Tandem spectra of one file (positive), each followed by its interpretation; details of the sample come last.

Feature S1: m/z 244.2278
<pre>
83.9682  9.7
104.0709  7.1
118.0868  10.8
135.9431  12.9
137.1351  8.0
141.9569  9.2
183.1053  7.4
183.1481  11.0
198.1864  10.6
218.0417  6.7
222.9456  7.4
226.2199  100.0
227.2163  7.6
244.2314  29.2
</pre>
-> Tentative composition C14H30NO2+. A better scan would help confirm this. Elutes at 267 s.

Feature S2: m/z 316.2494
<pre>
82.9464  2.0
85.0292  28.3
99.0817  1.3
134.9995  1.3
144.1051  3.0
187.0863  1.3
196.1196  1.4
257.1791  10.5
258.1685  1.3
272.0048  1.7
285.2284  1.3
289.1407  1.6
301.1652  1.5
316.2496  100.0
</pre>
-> The ion is C17H34NO4+. A better scan would help confirm this. (p = 0.98). Elutes at 291 s.
Peak assignments: m/z 85.0292 C4H5O2+; m/z 258.1685 C13H24NO4+ (C4H10 lost); m/z 316.2496 precursor

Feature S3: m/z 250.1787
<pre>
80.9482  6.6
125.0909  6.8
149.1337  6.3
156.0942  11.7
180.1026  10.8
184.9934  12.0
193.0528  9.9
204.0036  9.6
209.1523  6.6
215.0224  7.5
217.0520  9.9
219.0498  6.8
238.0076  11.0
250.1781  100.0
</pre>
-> The ion is C13H25NNaO2+. Another ion of the same compound would help confirm this. Elutes at 298 s.

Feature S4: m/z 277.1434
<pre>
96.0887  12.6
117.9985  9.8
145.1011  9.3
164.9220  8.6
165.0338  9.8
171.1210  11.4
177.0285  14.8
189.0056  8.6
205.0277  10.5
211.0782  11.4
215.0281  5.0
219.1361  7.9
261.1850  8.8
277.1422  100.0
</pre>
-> The ion is C16H21O4+. A better scan would help confirm this. Elutes at 298 s.

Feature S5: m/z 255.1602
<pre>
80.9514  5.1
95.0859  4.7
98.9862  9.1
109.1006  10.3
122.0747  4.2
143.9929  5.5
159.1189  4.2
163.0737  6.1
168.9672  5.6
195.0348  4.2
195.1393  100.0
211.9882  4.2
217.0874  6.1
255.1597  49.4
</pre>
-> The ion is C14H23O4+. A better scan would help confirm this. Elutes at 299 s.

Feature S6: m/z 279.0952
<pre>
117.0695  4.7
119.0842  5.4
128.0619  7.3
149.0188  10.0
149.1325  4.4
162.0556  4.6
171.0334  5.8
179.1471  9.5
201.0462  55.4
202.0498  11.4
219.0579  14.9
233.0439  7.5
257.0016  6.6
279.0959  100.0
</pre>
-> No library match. No confident formula. By mass alone: 117.0695 C9H9+. Elutes at 301 s.

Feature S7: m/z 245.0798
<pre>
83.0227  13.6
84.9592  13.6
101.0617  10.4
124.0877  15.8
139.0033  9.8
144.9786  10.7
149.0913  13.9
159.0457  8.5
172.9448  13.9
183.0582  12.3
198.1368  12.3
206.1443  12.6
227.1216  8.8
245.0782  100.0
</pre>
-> Tentative composition C12H14NaO4+. Another ion of the same compound would help confirm this. Elutes at 310 s.

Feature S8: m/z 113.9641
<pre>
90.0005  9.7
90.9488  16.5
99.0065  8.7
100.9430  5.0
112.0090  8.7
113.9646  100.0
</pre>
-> Likely inorganic or metal-containing ion. A better scan would help confirm this. (p = 0.71). Elutes at 335 s.

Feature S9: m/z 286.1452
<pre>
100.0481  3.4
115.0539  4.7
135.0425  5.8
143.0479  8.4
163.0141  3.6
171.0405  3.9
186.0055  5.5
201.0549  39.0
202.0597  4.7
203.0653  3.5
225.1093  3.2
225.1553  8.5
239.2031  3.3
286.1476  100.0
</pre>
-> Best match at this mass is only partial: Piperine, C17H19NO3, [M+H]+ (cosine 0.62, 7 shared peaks). No confident formula. By mass alone: 115.0539 C9H7+. Elutes at 350 s.

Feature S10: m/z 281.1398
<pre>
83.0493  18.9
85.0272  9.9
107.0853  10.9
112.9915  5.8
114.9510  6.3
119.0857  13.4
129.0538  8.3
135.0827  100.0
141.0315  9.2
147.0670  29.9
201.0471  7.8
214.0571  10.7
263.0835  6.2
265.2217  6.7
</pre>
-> Tentative composition C15H21O5+. A better scan would help confirm this. Much of the strong signal is not assigned to this ion. Elutes at 371 s.

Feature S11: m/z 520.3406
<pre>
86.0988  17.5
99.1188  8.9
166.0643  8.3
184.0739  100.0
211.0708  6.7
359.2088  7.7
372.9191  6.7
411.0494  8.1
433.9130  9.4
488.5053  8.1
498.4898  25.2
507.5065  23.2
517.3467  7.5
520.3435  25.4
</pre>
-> Tentatively the lipid LPC 18:2 (C26H50NO7P, [M+H]+). (p = 0.53). Elutes at 376 s.
Peak assignments: m/z 166.0643 C12H8N+; m/z 184.0739 C5H15NO4P+; m/z 520.3435 precursor

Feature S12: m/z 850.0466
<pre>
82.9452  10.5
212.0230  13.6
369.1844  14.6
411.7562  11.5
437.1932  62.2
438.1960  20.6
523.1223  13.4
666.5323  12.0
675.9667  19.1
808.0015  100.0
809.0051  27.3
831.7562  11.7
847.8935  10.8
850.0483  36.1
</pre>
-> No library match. No confident formula. Precursor loses C3H6 to 808.0015. Elutes at 381 s.

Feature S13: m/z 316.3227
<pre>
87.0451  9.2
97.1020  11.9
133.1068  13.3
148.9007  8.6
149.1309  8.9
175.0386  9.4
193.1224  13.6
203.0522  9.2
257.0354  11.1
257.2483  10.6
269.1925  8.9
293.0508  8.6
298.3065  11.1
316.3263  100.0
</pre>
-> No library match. No confident formula. Precursor loses C3H9N to 257.2483. By mass alone: 97.1020 C7H13+. Elutes at 407 s.

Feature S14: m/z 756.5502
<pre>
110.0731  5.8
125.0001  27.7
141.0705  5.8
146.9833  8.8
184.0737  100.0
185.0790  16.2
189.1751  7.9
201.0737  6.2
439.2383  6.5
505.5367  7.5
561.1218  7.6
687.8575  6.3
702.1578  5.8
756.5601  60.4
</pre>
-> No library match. No confident formula. By mass alone: 141.0705 C11H9+. Elutes at 412 s.

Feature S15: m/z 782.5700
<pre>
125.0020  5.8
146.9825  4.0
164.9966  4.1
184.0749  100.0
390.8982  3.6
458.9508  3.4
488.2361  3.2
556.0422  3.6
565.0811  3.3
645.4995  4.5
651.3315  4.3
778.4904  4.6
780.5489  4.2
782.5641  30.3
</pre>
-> C44H81NO8P+; most likely C44H80NO8P as [M+H]+. No structure assigned. (p = 0.75). Elutes at 418 s.
Peak assignments: m/z 184.0749 C12H10NO+; m/z 645.4995 C40H70O4P+; m/z 782.5641 precursor

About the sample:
Instrument: maXis 4G
Run details: run type: blank
Data set: Nobel twin study blood plasma
Accession: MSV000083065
